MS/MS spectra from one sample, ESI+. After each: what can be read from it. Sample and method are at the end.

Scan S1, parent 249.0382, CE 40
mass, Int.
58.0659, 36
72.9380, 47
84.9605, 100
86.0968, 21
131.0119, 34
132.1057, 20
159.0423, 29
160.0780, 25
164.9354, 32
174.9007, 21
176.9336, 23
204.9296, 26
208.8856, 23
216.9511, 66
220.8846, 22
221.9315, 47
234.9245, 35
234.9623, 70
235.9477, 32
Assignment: Likely inorganic or metal-containing ion. The spectrum may be mixed. RT = 1.2 min

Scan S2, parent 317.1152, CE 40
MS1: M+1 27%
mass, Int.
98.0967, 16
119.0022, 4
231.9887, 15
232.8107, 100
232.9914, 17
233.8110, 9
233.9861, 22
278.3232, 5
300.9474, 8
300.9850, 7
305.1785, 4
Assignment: Composition C16H22KO4+; not identified further. Another ion of the same compound would help confirm this. Much of the strong signal is not assigned to this ion. RT = 1.2 min

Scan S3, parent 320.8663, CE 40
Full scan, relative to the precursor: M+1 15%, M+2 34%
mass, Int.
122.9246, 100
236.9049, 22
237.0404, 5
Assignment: Likely inorganic or metal-containing ion. RT = 1.2 min

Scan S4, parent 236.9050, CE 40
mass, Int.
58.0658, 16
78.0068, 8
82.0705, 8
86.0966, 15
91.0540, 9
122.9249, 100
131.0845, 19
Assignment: No annotation. The spectrum may be mixed. RT = 1.2 min

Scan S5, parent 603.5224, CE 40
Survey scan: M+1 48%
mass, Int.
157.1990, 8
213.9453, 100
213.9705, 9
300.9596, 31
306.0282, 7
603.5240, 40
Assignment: Likely inorganic or metal-containing ion. RT = 1.2 min

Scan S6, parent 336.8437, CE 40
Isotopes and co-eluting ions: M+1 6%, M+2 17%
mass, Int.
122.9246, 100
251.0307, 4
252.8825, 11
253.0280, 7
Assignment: Likely inorganic or metal-containing ion. RT = 1.2 min

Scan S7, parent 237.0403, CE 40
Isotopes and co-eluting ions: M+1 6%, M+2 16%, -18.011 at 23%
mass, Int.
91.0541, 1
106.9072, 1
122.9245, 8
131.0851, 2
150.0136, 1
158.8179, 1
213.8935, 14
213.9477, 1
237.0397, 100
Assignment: Likely inorganic or metal-containing ion. RT = 1.2 min

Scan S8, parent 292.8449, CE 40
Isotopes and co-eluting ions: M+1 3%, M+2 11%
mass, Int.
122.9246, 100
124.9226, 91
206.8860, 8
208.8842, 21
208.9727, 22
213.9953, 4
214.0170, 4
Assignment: Likely inorganic or metal-containing ion. RT = 1.2 min

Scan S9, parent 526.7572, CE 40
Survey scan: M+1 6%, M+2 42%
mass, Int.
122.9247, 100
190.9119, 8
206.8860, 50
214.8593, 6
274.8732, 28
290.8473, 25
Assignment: Likely inorganic or metal-containing ion. RT = 1.2 min

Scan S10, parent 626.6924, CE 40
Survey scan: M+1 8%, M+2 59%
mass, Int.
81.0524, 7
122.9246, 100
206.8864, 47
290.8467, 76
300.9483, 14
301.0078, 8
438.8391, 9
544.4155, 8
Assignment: Likely inorganic or metal-containing ion. This scan alone may not settle the call. RT = 1.2 min

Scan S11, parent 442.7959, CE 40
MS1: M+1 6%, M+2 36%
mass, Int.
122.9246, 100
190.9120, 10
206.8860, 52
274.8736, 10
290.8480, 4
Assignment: Likely inorganic or metal-containing ion. RT = 1.2 min

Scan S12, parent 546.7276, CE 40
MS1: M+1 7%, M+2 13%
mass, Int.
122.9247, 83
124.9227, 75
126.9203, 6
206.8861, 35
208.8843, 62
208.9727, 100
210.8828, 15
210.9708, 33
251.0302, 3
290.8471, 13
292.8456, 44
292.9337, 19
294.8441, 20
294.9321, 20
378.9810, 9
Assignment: Likely inorganic or metal-containing ion. RT = 1.2 min

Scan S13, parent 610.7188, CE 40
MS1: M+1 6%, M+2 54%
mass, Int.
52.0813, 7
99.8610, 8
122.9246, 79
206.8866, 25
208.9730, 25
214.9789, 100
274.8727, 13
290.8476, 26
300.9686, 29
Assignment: Likely inorganic or metal-containing ion. RT = 1.2 min

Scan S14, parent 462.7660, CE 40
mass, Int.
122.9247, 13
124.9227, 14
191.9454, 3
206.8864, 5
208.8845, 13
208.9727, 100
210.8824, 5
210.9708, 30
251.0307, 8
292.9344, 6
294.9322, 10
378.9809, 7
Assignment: Likely inorganic or metal-containing ion. The spectrum may be mixed. RT = 1.2 min

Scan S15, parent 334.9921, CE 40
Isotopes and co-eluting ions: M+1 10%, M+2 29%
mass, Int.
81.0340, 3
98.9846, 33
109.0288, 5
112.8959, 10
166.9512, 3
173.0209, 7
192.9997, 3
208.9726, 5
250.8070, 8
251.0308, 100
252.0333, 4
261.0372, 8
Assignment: Ranked ion formulas (unconfirmed): C11H12ClN2O4S2+ 0.36. RT = 1.2 min

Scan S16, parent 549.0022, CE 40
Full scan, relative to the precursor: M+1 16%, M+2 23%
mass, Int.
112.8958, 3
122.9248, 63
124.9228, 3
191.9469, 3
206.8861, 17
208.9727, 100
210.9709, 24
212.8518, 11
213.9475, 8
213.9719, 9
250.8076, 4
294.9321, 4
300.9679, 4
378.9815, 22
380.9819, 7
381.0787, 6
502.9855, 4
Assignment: Likely inorganic or metal-containing ion. RT = 1.2 min

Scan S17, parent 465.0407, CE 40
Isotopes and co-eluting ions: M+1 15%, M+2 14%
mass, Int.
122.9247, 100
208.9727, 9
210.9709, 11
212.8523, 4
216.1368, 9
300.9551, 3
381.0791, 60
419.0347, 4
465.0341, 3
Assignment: Likely inorganic or metal-containing ion. RT = 1.2 min

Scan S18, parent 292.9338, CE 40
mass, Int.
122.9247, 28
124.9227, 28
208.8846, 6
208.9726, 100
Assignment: Likely inorganic or metal-containing ion. The spectrum may be mixed. RT = 1.2 min

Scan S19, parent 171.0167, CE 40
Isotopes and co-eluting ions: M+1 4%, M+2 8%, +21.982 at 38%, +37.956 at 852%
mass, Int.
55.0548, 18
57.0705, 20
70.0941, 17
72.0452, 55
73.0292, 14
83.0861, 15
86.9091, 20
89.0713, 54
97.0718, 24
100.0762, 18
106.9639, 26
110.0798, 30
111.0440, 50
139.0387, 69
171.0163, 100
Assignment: Tentative composition C4H8KN2O3+. Another ion of the same compound would help confirm this. RT = 1.2 min

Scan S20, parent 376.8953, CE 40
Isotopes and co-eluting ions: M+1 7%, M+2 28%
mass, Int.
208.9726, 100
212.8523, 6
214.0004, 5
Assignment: Likely inorganic or metal-containing ion. RT = 1.2 min

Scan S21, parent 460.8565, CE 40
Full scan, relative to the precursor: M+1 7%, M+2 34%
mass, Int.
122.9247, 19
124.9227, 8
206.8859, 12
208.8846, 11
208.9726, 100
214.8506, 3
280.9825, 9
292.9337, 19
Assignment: Likely inorganic or metal-containing ion. RT = 1.2 min

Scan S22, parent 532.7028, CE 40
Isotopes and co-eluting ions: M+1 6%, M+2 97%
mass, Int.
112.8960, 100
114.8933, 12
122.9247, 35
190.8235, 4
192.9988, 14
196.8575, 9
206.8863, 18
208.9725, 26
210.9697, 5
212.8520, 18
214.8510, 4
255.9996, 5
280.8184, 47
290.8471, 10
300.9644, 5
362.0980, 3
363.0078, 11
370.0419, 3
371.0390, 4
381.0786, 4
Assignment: Likely inorganic or metal-containing ion. RT = 1.2 min

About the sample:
Sample origin: Triticum aestivum
Acquired on: Thermo Q Exactive HF-X Orbitrap
Strain: Zhengmai 7698
Extract: 80% methanol
Method: positive polarity, C18
Material: grain
This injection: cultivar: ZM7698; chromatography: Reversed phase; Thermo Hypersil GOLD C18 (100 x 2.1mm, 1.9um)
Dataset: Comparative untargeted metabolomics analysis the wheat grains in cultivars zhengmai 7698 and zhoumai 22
